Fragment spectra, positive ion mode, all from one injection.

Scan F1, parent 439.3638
439.363;100 = precursor
175.118;29 = C6H15N4O2+
116.070;25 = C5H10NO2+
158.091;22 = C6H12N3O2+
380.315;19 = C23H42NO3+ loss of CH5N3
422.342;13
112.087;9 = C5H10N3+
135.116;6 = C10H15+
311.192;5
329.199;5
121.098;5
165.094;5
193.127;4
149.094;4 = C8H11N3+•
109.102;4 = C8H13+
130.099;3
115.086;3 = C5H11N2O+
423.335;3
Annotation?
Probably FA 18:1 amide of arginine, C24H46N4O3, as [M+H]+. Elutes at 6.5 min.

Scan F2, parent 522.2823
184.073;100 = C5H15NO4P+
165.091;28 = C10H13O2+
337.275;18
519.348;8
427.356;8
185.074;7
520.339;6
133.101;5 = C10H13+
124.998;5
131.087;5
88.037;5
385.278;4
263.133;3
What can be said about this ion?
Tentatively the lipid LPS 18:2 (C24H44NO9P, [M+H]+). A better scan would help confirm this. Elutes at 6.2 min.

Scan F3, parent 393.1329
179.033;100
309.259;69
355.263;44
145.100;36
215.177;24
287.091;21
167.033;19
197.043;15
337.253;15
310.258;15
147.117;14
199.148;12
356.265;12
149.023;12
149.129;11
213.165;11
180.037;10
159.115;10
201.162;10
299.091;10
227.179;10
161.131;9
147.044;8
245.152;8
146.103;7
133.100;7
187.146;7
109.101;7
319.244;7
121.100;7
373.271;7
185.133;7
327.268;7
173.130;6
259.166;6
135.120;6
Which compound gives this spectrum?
C23H21O6+; most likely C23H20O6 as [M+H]+. No structure assigned. Elutes at 5.6 min.

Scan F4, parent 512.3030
151.075;100 = C9H11O2+
126.021;17 = C2H8NO3S+
152.077;9
509.334;8
191.105;8 = C12H15O2+
435.178;8
123.115;6
133.101;6 = C10H13+
510.332;6
139.074;6 = C8H11O2+
205.122;5 = C13H17O2+
Annotation?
C27H46NO6S+; most likely C27H45NO6S as [M+H]+. No structure assigned. Elutes at 6.2 min.
Possible structures for C27H45NO6S [M+H]+ (probability): 0.17 Cc1c(O)cc2c(c1C)OC(C)(CCCC(C)CCCC(C)CCC(=O)NCCS(=O)(=O)O)CC2 (in silico); 0.83 not listed

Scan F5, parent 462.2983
290.284;100 = C20H36N+
308.295;48 = C20H38NO+
149.095;30 = C10H13O+
291.288;30
388.259;17 = C20H39NO4P+ loss of C3H6O2
309.302;13
462.294;12 = precursor
155.008;12
444.287;8 = C23H43NO5P+ loss of H2O
107.084;6
109.100;6 = C8H13+
121.099;6
95.086;5 = C7H11+
149.131;5 = C11H17+
247.242;5 = C18H31+
81.068;5
135.116;4 = C10H15+
98.097;4 = C6H12N+
97.101;4
459.224;4
98.983;4
133.102;4
178.158;3
137.130;3
189.128;3
What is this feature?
Probably LPE O-18:3, C23H44NO6P, as [M+H]+. Elutes at 6.4 min.

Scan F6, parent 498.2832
313.273;100 = C19H37O3+
184.073;64 = C5H15NO4P+
314.278;24
155.010;16 = C3H8O5P+
326.271;11
173.022;11
98.984;9 = H4O4P+
88.040;8 = C3H6NO2+
495.314;6
393.242;5
239.235;5
95.087;4
124.999;4
327.272;4
280.264;3
185.076;3
What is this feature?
Tentatively the lipid LPS 16:0 (C22H44NO9P, [M+H]+). Elutes at 6.4 min.

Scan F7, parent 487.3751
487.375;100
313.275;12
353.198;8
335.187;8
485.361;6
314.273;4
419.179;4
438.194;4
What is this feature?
Tentative composition C29H52NaO4+. Another ion of the same compound would help confirm this. Elutes at 6.5 min.

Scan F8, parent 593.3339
180.101;100 = C10H14NO2+
303.170;52 = C17H23N2O3+
343.165;13 = C19H23N2O4+
181.104;11
304.173;10
468.250;9
344.171;8
124.075;6 = C7H10NO+
Which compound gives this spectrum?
[M+H]+ of C33H44N4O6; best candidate, uncertain: Urobilinogen, CCC1=C(C)C(Cc2[nH]c(Cc3[nH]c(CC4NC(=O)C(C)=C4CC)c(C)c3CCC(=O)O)c(CCC(=O)O)c2C)NC1=O. Class: Tetrapyrroles and derivatives. Elutes at 5.4 min.
Possible structures for C33H44N4O6 [M+H]+ (probability): 0.65 Urobilinogen, CCC1=C(C)C(Cc2[nH]c(Cc3[nH]c(CC4NC(=O)C(C)=C4CC)c(C)c3CCC(=O)O)c(CCC(=O)O)c2C)NC1=O; 0.06 CCC1=C(C)C(Cc2[nH]c(Cc3[nH]c(CC4NC(=O)C(CC)=C4C)c(C)c3CCC(=O)O)c(CCC(=O)O)c2C)NC1=O; 0.29 not listed

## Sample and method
Organism: Mus musculus
Mass spectrometer: impact
Method: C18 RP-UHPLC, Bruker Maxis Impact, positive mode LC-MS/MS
